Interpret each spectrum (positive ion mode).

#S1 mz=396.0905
85.029 1
86.097 1
140.071 1
147.005 20 "C6H4NaO3+"
147.045 1
163.041 1
185.042 8 "C6H10NaO5+"
216.030 1 "C11H6NO4+"
225.071 1
234.037 18 "C9H9NNaO5+"
235.044 1
238.005 1
309.063 1
396.090 100 "precursor"
Which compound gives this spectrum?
[M+Na]+ of C15H19NO10; a weak lead is DIMBOA + O-Hex, COc1ccc2c(c1)OC(OC1OC(CO)C(O)C(O)C1O)C(=O)N2O or something close to it. Estimated probability 0.52. It comes off at 108 s.
Chance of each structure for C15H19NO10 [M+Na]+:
52% DIMBOA + O-Hex, COc1ccc2c(c1)OC(OC1OC(CO)C(O)C(O)C1O)C(=O)N2O
5% O=C1C(OC2OC(CO)C(O)C(O)C2O)Oc2cc(CO)ccc2N1O
3% COC(=O)CC(C=CC(=O)O)=C(C#N)OC1OC(CO)C(O)C(O)C1O
40% not listed

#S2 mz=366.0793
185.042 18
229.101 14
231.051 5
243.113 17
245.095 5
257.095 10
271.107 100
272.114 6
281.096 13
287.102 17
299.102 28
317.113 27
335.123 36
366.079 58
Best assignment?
Ion formula C14H17NNaO9+; adduct and structure open. A better scan would help confirm this. It comes off at 109 s.

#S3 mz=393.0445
125.025 6
135.046 2
147.046 6
149.023 21 "C8H5O3+"
150.027 10
163.039 53 "C9H7O3+"
164.044 6
185.021 16 "C9H6NaO3+"
230.990 5
231.011 100 "C6H8NaO8+"
232.016 4
239.024 2
247.046 6 "C9H11O8+"
393.049 5
What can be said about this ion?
Tentatively 2-O-Caffeoylhydroxycitric acid, O=C(O)CC(O)(C(=O)O)C(OC(=O)C=Cc1ccc(O)c(O)c1)C(=O)O (C15H14O11, [M+Na]+). Estimated probability 0.58. It comes off at 109 s.
Chance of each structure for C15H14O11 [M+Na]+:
58% 2-O-Caffeoylhydroxycitric acid, O=C(O)CC(O)(C(=O)O)C(OC(=O)C=Cc1ccc(O)c(O)c1)C(=O)O
42% not listed

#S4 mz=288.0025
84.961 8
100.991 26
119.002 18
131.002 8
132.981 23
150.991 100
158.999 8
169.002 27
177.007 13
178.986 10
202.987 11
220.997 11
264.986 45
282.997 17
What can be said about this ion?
Probably not a sample metabolite as such: calcium adduct ion, CaC9H9N2O5Na+. Estimated probability 0.73. It comes off at 111 s.

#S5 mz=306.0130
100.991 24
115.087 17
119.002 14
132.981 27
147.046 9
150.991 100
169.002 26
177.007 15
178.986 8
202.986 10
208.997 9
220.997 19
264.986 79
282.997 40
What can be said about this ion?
Probably not a sample metabolite as such: iron adduct ion, FeC6H15N2O7Na+. Estimated probability 0.83. It comes off at 112 s.

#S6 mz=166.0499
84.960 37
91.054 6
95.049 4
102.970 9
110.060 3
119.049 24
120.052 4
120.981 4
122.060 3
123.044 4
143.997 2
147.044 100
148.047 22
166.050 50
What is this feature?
Ion formula probably C8H8NO3+. Possibly formed in the source. Much of the strong signal is not assigned to this ion. It comes off at 112 s.

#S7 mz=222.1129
91.055 16 "C7H7+"
119.049 51 "C8H7O+"
135.044 16 "C8H7O2+"
154.052 9
155.975 8
163.039 33 "C9H7O3+"
163.075 10 "C10H11O2+"
165.055 11 "C9H9O3+"
178.052 12
178.123 42 "C11H16NO+"
179.126 7
200.972 9
206.045 19
222.113 100 "precursor"
Identity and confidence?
Likely formula C12H15NO3 ([M+H]+, ion C12H16NO3+). Estimated probability 0.83. It comes off at 112 s.

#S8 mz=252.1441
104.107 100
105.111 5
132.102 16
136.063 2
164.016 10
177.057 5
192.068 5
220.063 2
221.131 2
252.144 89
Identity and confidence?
Candidate ion formulas, none certain: C10H22NO6+ (45% of fragment height). By mass alone: 104.107 C5H14NO+. Possible markers: 104.107 (choline). It comes off at 113 s.

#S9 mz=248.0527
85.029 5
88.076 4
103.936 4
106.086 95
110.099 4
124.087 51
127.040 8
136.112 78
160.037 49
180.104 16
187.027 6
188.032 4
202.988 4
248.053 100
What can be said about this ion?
Ion formula C10H11NNaO5+; adduct and structure open. Another ion of the same compound would help confirm this. Much of the strong signal is not assigned to this ion. It comes off at 113 s.

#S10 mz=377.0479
91.054 2
119.049 9 "C8H7O+"
147.044 96 "C9H7O2+"
148.047 12
169.026 51 "C9H6NaO2+"
170.029 6
213.000 3
231.011 100 "C6H8NaO8+"
232.014 8
377.048 6 "precursor"
Which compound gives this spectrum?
Tentatively O=C(O)CC(O)(C(=O)O)C(OC(=O)C=Cc1ccc(O)cc1)C(=O)O (C15H14O10, [M+Na]+). Estimated probability 0.61. It comes off at 114 s.
Chance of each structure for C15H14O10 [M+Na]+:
61% O=C(O)CC(O)(C(=O)O)C(OC(=O)C=Cc1ccc(O)cc1)C(=O)O
39% not listed

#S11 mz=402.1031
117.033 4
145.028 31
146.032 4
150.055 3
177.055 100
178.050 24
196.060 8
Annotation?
Candidate ion formulas, none certain: C16H20NO11+ (90% of fragment height). Under C16H20NO11+: fragments: 196.060 C9H10NO4+, 178.050 C9H8NO3+, 177.055 C10H9O3+, 145.028 C9H5O2+. It comes off at 116 s.

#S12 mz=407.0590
85.065 36 "C5H9O+"
131.085 17 "C10H11+"
145.028 23 "C9H5O2+"
149.096 13 "C10H13O+"
177.055 52 "C10H9O3+"
191.107 30 "C12H15O2+"
199.036 100 "C10H8NaO3+"
208.060 34
209.064 40
209.117 42
210.066 13
227.128 51
228.131 14
231.011 45 "C6H8NaO8+"
Annotation?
[M+Na]+ of C16H16O11; a weak lead is 2-Feruloylhydroxycitric acid, COc1cc(C=CC(=O)OC(C(=O)O)C(O)(CC(=O)O)C(=O)O)ccc1O or something close to it. Estimated probability 0.51. It comes off at 117 s.
Chance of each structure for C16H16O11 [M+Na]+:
38% 2-Feruloylhydroxycitric acid, COc1cc(C=CC(=O)OC(C(=O)O)C(O)(CC(=O)O)C(=O)O)ccc1O
62% not listed

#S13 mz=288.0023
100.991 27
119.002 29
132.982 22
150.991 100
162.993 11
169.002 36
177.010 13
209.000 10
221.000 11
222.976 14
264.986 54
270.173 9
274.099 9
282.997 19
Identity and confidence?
Probably not a sample metabolite as such: calcium adduct ion, CaC9H9N2O5Na+. Estimated probability 0.73. It comes off at 117 s.

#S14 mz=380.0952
185.042 7 "C6H10NaO5+"
186.048 1
200.032 2 "C9H7NNaO3+"
218.042 17 "C9H9NNaO4+"
219.046 2
380.095 100 "precursor"
Best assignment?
[M+Na]+ of C15H19NO9; probably HMBOA + O-Hex, COc1ccc2c(c1)OC(OC1OC(CO)C(O)C(O)C1O)C(=O)N2 or a near isomer. Estimated probability 0.70. It comes off at 117 s.
Chance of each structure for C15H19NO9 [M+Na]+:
70% HMBOA + O-Hex, COc1ccc2c(c1)OC(OC1OC(CO)C(O)C(O)C1O)C(=O)N2
8% cyclo-dopa 5-O-glucoside, O=C(O)C1Cc2cc(OC3OC(CO)C(O)C(O)C3O)c(O)cc2N1
3% O=C1Nc2ccc(CO)cc2OC1OC1OC(CO)C(O)C(O)C1O
19% not listed

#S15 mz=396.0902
95.011 2
161.045 4
169.047 3
185.042 100 "C6H10NaO5+"
186.045 8
203.052 19 "C6H12NaO6+"
216.027 3
231.047 39 "C7H12NaO7+"
232.051 3
346.092 2
379.087 4
396.090 12 "precursor"
Annotation?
[M+Na]+ of C15H19NO10; probably DIMBOA + O-Hex, COc1ccc2c(c1)OC(OC1OC(CO)C(O)C(O)C1O)C(=O)N2O or a near isomer. Estimated probability 0.86. It comes off at 124 s.
Chance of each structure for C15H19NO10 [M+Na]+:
86% DIMBOA + O-Hex, COc1ccc2c(c1)OC(OC1OC(CO)C(O)C(O)C1O)C(=O)N2O
14% not listed

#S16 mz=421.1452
137.047 7
153.054 7 "C8H9O3+"
164.035 2
168.066 2
179.058 2
181.037 14 "C8H7NO4+•"
196.060 66 "C9H10NO4+"
197.064 8
224.055 100 "C10H10NO5+"
225.059 14
231.149 4
242.066 17 "C10H12NO6+"
388.223 4
389.227 2
Which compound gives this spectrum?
[M+NH4]+ of C16H21NO11; probably COc1ccc2c(c1OC)OC(OC1OC(CO)C(O)C(O)C1O)C(=O)N2O or a near isomer. Likely class: Organooxygen compounds. Estimated probability 0.72. It comes off at 126 s.
Chance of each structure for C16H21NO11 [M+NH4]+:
72% COc1ccc2c(c1OC)OC(OC1OC(CO)C(O)C(O)C1O)C(=O)N2O
28% not listed

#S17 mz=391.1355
85.028 5 "C4H5O2+"
105.033 8 "C7H5O+"
110.060 6 "C6H8NO+"
123.044 5 "C7H7O2+"
138.055 6 "C7H8NO2+"
149.023 44 "C8H5O3+"
150.027 4
166.050 98 "C8H8NO3+"
167.034 4
167.053 10
179.070 5 "C10H11O3+"
194.045 100 "C9H8NO4+"
195.048 11
212.055 25 "C9H10NO5+"
Which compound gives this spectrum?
[M+NH4]+ of C15H19NO10; probably DIMBOA + O-Hex, COc1ccc2c(c1)OC(OC1OC(CO)C(O)C(O)C1O)C(=O)N2O or a near isomer. Likely class: Organooxygen compounds. Estimated probability 0.89. It comes off at 126 s.
Chance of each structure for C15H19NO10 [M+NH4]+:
89% DIMBOA + O-Hex, COc1ccc2c(c1)OC(OC1OC(CO)C(O)C(O)C1O)C(=O)N2O
11% not listed

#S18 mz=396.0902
169.049 4
185.019 4
185.042 100 "C6H10NaO5+"
186.045 7
203.053 16 "C6H12NaO6+"
216.030 3
231.047 41 "C7H12NaO7+"
232.055 4
235.059 2
235.098 3
240.021 3
258.032 3
379.096 4
396.091 14 "precursor"
What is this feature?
[M+Na]+ of C15H19NO10; probably DIMBOA + O-Hex, COc1ccc2c(c1)OC(OC1OC(CO)C(O)C(O)C1O)C(=O)N2O or a near isomer. Estimated probability 0.84. It comes off at 130 s.
Chance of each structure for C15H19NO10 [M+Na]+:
84% DIMBOA + O-Hex, COc1ccc2c(c1)OC(OC1OC(CO)C(O)C(O)C1O)C(=O)N2O
16% not listed

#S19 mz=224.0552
85.028 93 "C4H5O2+"
109.101 13
113.964 11
123.117 100
137.047 12 "C7H7NO2+•"
138.055 78 "C7H8NO2+"
149.096 12
154.052 11
155.975 12
179.057 15 "C9H9NO3+•"
196.060 21 "C9H10NO4+"
207.138 22
208.061 13
224.055 38 "precursor"
What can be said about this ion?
Ion formula probably C10H10NO5+. A better scan would help confirm this. Estimated probability 0.79. It comes off at 131 s.

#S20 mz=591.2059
185.043 4 "C8H9O5+"
202.063 11 "C12H10O3+•"
203.055 16 "C8H11O6+"
216.180 2
232.074 10 "C13H12O4+•"
266.142 4
381.130 14 "C20H22NaO6+"
382.142 3
389.157 2
429.175 7
431.195 4
444.185 2
560.504 2
591.205 100 "precursor"
What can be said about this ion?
Likely formula C27H36O13 ([M+Na]+, ion C27H36NaO13+). Estimated probability 0.81. It comes off at 132 s.
Chance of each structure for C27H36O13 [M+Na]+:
49% COc1cc(C=CCO)ccc1OC(CO)C(OC1OC(CO)C(O)C(O)C1O)c1cc(OC)c(O)c(OC)c1
7% Guaiacylglycerol beta-sinapyl ether 7-O-glucoside, COc1cc(C(OC2OC(CO)C(O)C(O)C2O)C(CO)Oc2c(OC)cc(C=CCO)cc2OC)ccc1O
5% Citrusin B, COc1cc(C(O)C(CO)Oc2c(OC)cc(C=CCO)cc2OC)ccc1OC1OC(CO)C(O)C(O)C1O
39% not listed

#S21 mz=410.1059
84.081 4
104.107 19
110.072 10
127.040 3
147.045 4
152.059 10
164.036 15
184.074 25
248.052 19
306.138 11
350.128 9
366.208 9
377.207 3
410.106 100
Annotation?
Mass differences fit C6H10O5 to 248.052. By mass alone: 127.040 C6H7O3+, 104.107 C5H14NO+, 84.081 C5H10N+. Possible markers: 104.107 (choline). It comes off at 133 s.

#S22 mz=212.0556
88.076 5
91.054 4
95.049 20 "C6H7O+"
110.060 36 "C6H8NO+"
122.060 13 "C7H8NO+"
123.044 12 "C7H7O2+"
135.117 3
138.055 14 "C7H8NO2+"
149.047 5
151.026 7
166.050 100 "C8H8NO3+"
167.053 12
194.045 74 "C9H8NO4+"
195.048 10
Best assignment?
Likely DIMBOA, COc1ccc2c(c1)OC(O)C(=O)N2O (C9H9NO5, [M+H]+). Likely class: Benzoxazines. Estimated probability 0.79. It comes off at 134 s.
Chance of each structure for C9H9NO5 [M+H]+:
79% DIMBOA, COc1ccc2c(c1)OC(O)C(=O)N2O
21% not listed

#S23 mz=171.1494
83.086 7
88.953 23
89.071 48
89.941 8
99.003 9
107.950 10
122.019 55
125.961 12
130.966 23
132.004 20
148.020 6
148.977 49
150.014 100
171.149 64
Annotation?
Ion formula probably C9H19N2O+. Another ion of the same compound would help confirm this. Much of the strong signal is not assigned to this ion. It comes off at 134 s.

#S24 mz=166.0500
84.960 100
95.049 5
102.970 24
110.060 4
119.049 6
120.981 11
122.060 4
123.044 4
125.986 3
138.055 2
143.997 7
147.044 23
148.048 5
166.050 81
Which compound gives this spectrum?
Ion formula C8H8NO3+; adduct and structure open. Possibly formed in the source. Much of the strong signal is not assigned to this ion. It comes off at 135 s.

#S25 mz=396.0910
111.006 11 "C3H4NaO3+"
123.118 7
130.051 11
136.064 50
146.023 10
147.044 42 "C9H7O2+"
152.059 38
185.042 100 "C6H10NaO5+"
203.054 11 "C8H11O6+"
231.051 33 "C9H11O7+"
266.974 8
346.095 16
352.228 10
396.096 24
Identity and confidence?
[M+Na]+ of C15H19NO10; a weak lead is DIMBOA + O-Hex, COc1ccc2c(c1)OC(OC1OC(CO)C(O)C(O)C1O)C(=O)N2O or something close to it. A better scan would help confirm this. Estimated probability 0.60. It comes off at 137 s.
Chance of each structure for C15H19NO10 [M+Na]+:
60% DIMBOA + O-Hex, COc1ccc2c(c1)OC(OC1OC(CO)C(O)C(O)C1O)C(=O)N2O
40% not listed

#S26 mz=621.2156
205.047 17 "C9H10NaO4+"
232.049 3
232.070 30 "C11H13NaO4+•"
233.080 7 "C13H13O4+"
249.076 5 "C13H13O5+"
287.025 4 "C7H11O12+"
287.055 92 "C15H11O6+"
288.063 16 "C15H12O6+•"
381.116 24
382.124 5
395.131 23 "C17H24NaO9+"
459.163 23 "C22H28NaO9+"
460.173 6
621.215 100 "precursor"
What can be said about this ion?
[M+Na]+ of C28H38O14; a weak lead is COc1cc(C=CCO)cc(OC)c1OC(CO)C(O)c1cc(OC)c(OC2OC(CO)C(O)C(O)C2O)c(OC)c1 or something close to it. Estimated probability 0.51. It comes off at 138 s.
Chance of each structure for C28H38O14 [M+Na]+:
7% COc1cc(C=CCO)cc(OC)c1OC(CO)C(O)c1cc(OC)c(OC2OC(CO)C(O)C(O)C2O)c(OC)c1
5% COc1cc(C(O)C(COC2OC(CO)C(O)C(O)C2O)Oc2c(OC)cc(CC=CO)cc2OC)cc(OC)c1O
88% not listed

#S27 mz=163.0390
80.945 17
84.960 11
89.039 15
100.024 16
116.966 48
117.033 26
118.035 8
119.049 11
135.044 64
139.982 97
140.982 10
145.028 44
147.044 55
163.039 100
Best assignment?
Ion formula probably C9H7O3+. It comes off at 138 s.

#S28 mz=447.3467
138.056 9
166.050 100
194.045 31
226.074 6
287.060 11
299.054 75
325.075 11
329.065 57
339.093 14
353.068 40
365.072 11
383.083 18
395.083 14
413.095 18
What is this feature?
Ion formula probably C28H47O4+. A better scan would help confirm this. Much of the strong signal is not assigned to this ion. It comes off at 141 s.

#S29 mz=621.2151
113.021 3
185.042 5 "C6H10NaO5+"
201.036 3
232.070 18 "C11H13NaO4+•"
233.077 6 "C11H14NaO4+"
271.060 75 "C15H11O5+"
287.054 100
288.058 18
289.060 3
411.129 3
447.094 3
621.214 51 "precursor"
Annotation?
[M+Na]+ of C28H38O14; a weak lead is COc1cc(C(O)C(COC2OC(CO)C(O)C(O)C2O)Oc2c(OC)cc(C=CCO)cc2OC)cc(OC)c1O or something close to it. Estimated probability 0.52. It comes off at 144 s.
Chance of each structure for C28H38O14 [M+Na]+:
17% COc1cc(C(O)C(COC2OC(CO)C(O)C(O)C2O)Oc2c(OC)cc(C=CCO)cc2OC)cc(OC)c1O
5% COc1cc(C(OC2OC(CO)C(O)C(O)C2O)C(CO)Oc2c(OC)cc(C=CCO)cc2OC)cc(OC)c1O
4% COc1cc(C(O)C(COC2C(O)OC(CO)C(O)C2O)Oc2c(OC)cc(C=CCO)cc2OC)cc(OC)c1O
74% not listed

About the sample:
Organism or sample type: Zea mays with Bacillus subtilis
Acquired on: Q-Exactive
Study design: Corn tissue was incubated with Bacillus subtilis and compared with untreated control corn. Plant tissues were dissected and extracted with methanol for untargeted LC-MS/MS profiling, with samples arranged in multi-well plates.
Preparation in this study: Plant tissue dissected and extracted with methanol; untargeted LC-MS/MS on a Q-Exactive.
Extract: methanol
Treatment: Bacillus subtilis inoculation
Material: corn plant tissue
Title: Corn-Bacillus Interaction V
